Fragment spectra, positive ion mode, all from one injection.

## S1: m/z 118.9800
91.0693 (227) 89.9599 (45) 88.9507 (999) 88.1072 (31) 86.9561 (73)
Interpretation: Likely inorganic or metal-containing ion. This scan alone may not settle the call. Observed at 10.4 min.

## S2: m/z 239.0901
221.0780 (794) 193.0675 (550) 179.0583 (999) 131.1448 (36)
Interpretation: Ion formula probably C12H15O5+. This scan alone may not settle the call. Much of the strong signal is not assigned to this ion. Observed at 10.4 min.

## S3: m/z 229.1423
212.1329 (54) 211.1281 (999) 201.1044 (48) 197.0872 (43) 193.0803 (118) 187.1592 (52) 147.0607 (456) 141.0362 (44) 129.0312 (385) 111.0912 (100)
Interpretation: Ion formula probably C12H21O4+. This scan alone may not settle the call. Much of the strong signal is not assigned to this ion. Observed at 10.4 min.

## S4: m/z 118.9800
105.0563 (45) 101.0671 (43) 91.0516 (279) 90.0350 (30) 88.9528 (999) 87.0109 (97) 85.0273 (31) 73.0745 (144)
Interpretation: Likely inorganic or metal-containing ion. This scan alone may not settle the call. Observed at 10.4 min.

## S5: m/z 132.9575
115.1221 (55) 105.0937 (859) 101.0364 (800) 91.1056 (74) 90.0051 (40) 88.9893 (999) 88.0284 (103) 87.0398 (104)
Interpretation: Likely inorganic or metal-containing ion. This scan alone may not settle the call. Observed at 10.4 min.

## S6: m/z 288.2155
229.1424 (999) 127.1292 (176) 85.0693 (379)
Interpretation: Ion formula probably C15H30NO4+. This scan alone may not settle the call. Observed at 10.4 min.
Assigned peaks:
- 229.1424 = C12H21O4+ (loss of C3H9N)

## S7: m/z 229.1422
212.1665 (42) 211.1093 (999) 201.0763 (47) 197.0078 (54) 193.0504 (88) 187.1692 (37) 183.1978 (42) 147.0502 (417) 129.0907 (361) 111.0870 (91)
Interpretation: Ion formula probably C12H21O4+. This scan alone may not settle the call. Much of the strong signal is not assigned to this ion. Observed at 10.4 min.

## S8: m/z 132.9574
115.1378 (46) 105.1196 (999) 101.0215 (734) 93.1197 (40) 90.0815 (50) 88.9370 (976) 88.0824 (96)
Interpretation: Likely inorganic or metal-containing ion. This scan alone may not settle the call. Observed at 10.4 min.

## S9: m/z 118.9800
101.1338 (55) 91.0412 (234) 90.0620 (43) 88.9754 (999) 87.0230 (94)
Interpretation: Likely inorganic or metal-containing ion. This scan alone may not settle the call. Observed at 10.4 min.

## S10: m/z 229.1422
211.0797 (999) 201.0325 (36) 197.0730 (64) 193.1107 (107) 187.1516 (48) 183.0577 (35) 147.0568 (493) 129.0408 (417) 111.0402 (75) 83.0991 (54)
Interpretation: Composition C12H21O4+; not identified further. This scan alone may not settle the call. Much of the strong signal is not assigned to this ion. Observed at 10.4 min.

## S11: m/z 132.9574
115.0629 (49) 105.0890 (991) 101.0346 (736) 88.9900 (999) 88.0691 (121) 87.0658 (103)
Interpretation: Likely inorganic or metal-containing ion. This scan alone may not settle the call. Observed at 10.4 min.

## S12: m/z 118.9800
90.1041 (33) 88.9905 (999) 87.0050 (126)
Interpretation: Likely inorganic or metal-containing ion. This scan alone may not settle the call. Observed at 10.4 min.

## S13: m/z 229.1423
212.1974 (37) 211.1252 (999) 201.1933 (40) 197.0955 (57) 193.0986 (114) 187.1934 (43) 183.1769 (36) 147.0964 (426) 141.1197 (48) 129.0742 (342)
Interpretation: Ion formula probably C12H21O4+. This scan alone may not settle the call. Much of the strong signal is not assigned to this ion. Observed at 10.5 min.

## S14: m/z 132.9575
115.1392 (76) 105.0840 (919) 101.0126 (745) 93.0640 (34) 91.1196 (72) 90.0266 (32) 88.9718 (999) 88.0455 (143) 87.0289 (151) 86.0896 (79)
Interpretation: Likely inorganic or metal-containing ion. This scan alone may not settle the call. Observed at 10.5 min.

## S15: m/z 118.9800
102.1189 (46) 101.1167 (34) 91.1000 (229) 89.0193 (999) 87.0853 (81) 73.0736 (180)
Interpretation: Likely inorganic or metal-containing ion. This scan alone may not settle the call. Observed at 10.5 min.

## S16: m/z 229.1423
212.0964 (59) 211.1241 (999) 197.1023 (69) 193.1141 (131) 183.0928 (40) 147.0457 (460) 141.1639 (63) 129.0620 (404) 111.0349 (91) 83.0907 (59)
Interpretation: Ion formula probably C12H21O4+. This scan alone may not settle the call. Much of the strong signal is not assigned to this ion. Observed at 10.5 min.

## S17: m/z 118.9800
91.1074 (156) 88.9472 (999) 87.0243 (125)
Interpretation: Likely inorganic or metal-containing ion. This scan alone may not settle the call. Observed at 10.5 min.

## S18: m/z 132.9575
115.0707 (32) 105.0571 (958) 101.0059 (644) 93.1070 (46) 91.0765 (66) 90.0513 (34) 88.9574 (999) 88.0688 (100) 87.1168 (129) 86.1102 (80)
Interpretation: Likely inorganic or metal-containing ion. This scan alone may not settle the call. Observed at 10.5 min.

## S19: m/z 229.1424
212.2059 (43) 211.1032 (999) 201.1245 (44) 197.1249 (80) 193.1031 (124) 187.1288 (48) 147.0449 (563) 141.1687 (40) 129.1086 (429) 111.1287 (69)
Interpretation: Ion formula probably C12H21O4+. This scan alone may not settle the call. Much of the strong signal is not assigned to this ion. Observed at 10.5 min.

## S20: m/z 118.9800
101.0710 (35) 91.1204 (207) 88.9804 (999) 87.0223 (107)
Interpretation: Likely inorganic or metal-containing ion. This scan alone may not settle the call. Observed at 10.5 min.

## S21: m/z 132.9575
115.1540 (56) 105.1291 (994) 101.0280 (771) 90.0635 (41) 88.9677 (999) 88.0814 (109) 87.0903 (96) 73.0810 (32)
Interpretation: Likely inorganic or metal-containing ion. This scan alone may not settle the call. Observed at 10.5 min.

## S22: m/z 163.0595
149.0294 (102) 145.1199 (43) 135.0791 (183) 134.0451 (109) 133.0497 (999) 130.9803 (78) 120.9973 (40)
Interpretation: Ion formula probably C6H11O5+. This scan alone may not settle the call. Observed at 10.5 min.
Assigned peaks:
- 133.0497 = C5H9O4+ (loss of CH2O)

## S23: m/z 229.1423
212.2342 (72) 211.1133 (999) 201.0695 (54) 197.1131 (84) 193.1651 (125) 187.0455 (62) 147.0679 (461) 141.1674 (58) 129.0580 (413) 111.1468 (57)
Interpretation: Ion formula probably C12H21O4+. This scan alone may not settle the call. Much of the strong signal is not assigned to this ion. Observed at 10.5 min.

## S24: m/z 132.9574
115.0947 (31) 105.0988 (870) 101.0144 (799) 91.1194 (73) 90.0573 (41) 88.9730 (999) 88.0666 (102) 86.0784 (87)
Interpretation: Likely inorganic or metal-containing ion. This scan alone may not settle the call. Observed at 10.5 min.

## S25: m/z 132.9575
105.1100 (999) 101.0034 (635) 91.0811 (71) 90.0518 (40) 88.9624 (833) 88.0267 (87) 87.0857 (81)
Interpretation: Likely inorganic or metal-containing ion. This scan alone may not settle the call. Observed at 10.5 min.

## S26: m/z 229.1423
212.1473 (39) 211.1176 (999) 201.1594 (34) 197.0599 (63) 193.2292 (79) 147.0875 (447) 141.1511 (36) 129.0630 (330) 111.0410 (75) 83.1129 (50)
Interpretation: Ion formula probably C12H21O4+. This scan alone may not settle the call. Much of the strong signal is not assigned to this ion. Observed at 10.5 min.

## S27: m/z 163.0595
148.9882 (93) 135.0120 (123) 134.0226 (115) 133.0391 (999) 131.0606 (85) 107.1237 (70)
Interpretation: Ion formula probably C6H11O5+. This scan alone may not settle the call. Much of the strong signal is not assigned to this ion. Observed at 10.5 min.

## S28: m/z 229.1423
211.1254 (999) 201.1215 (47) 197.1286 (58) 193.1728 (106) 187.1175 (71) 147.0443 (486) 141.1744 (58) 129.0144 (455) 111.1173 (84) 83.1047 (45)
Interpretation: Ion formula probably C12H21O4+. This scan alone may not settle the call. Much of the strong signal is not assigned to this ion. Observed at 10.5 min.

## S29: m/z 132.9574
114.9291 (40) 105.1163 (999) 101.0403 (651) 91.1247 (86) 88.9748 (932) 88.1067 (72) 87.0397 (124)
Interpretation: Likely inorganic or metal-containing ion. This scan alone may not settle the call. Observed at 10.5 min.

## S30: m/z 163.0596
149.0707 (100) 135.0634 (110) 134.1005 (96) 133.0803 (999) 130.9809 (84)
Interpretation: Ion formula probably C6H11O5+. This scan alone may not settle the call. Much of the strong signal is not assigned to this ion. Observed at 10.5 min.

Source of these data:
Instrument: LTQ Orbitrap Velos (Thermo Scientific)
Sample metadata: run type: pooled QC
Study: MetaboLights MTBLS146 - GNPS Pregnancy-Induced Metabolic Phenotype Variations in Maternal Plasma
